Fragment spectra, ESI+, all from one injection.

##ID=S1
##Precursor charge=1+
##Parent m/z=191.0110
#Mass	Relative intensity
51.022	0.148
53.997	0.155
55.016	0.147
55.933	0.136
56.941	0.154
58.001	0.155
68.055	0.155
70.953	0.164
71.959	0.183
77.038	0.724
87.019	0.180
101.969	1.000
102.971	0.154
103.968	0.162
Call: Formula: undetermined. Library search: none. RT = 34 s

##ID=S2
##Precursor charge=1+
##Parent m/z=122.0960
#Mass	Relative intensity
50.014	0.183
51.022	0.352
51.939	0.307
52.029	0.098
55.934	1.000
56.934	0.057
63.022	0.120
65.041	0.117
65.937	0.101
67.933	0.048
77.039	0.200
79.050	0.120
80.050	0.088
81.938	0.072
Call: Mass differences fit C2H7N to 77.039, C3H9N to 63.022. Composition C8H12N+; not identified further. Some main peaks are unassigned, so the spectrum may be mixed. RT = 37 s

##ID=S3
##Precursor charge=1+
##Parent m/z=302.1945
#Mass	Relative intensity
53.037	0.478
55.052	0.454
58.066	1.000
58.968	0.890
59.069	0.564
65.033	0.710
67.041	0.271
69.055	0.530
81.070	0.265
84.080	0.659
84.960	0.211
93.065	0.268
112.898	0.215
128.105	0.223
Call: Ion formula probably C15H28NO5+. This scan alone may not settle the call. RT = 45 s

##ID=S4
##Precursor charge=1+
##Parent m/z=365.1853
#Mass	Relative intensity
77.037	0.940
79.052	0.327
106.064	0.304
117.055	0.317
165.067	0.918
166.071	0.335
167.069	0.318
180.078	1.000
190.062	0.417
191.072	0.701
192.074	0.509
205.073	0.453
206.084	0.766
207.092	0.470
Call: Likely formula C22H24N2O3 ([M+H]+, ion C22H25N2O3+). Estimated probability 0.90. RT = 99 s

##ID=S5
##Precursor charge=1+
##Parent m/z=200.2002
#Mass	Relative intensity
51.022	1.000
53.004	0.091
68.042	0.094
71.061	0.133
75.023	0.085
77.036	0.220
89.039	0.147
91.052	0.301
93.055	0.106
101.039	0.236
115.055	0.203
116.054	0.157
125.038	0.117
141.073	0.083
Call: Ion formula probably C12H26NO+. RT = 93 s

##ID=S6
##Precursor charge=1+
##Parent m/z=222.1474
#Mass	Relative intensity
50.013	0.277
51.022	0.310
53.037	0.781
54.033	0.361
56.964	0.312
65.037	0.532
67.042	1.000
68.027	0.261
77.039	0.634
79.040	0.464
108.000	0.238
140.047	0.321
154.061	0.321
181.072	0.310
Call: Composition C13H20NO2+; not identified further. This scan alone may not settle the call. Estimated probability 0.97. RT = 80 s

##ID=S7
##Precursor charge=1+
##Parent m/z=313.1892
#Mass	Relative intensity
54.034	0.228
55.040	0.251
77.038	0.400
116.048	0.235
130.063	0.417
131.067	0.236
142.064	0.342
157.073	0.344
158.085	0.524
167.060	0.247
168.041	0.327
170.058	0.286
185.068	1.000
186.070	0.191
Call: Ion formula probably C19H25N2O2+. This scan alone may not settle the call. Estimated probability 0.77. RT = 102 s

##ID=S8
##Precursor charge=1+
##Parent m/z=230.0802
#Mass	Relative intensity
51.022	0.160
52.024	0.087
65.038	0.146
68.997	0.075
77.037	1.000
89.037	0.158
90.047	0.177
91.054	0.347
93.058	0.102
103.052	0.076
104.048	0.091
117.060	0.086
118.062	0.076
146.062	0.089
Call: Ion formula probably C13H12NO3+. Estimated probability 0.51. RT = 89 s

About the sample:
Source: Antarctic bacteria
MS platform: Agilent QTOF
Study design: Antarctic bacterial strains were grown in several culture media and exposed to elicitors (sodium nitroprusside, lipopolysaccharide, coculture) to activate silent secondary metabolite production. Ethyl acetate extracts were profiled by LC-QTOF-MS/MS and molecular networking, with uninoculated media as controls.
Sample: medium: ISP4; treatment: lipopolysaccharide (LPS)
Study: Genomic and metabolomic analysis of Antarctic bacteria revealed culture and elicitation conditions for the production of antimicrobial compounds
